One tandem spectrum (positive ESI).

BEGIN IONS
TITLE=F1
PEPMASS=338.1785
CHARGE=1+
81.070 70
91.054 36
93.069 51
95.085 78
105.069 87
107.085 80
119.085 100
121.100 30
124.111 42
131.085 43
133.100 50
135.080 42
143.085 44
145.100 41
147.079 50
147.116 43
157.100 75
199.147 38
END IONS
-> Ranked ion formulas (unconfirmed): C14H28NO8+, score 0.87. If C14H28NO8+: fragment formulas: 157.100 C12H13+, 147.116 C11H15+, 147.079 C10H11O+, 145.100 C11H13+, 143.085 C11H11+, 135.080 C9H11O+, 133.100 C10H13+, 131.085 C10H11+, 121.100 C9H13+, 119.085 C9H11+, 107.085 C8H11+, 105.069 C8H9+, 95.085 C7H11+, 93.069 C7H9+, 91.054 C7H7+, 81.070 C6H9+. It comes off at 4.4 min.

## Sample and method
Source given for the study: environmental samples
Instrument: Q Exactive
Material: sea spray aerosol
Time: time point B
Bloom: 2
Setting: BEAST 2018 mesocosm experiment
Project: Non-targted MS/MS of Seaspray Aerosols amd DOM from BEAST 2018 experiment
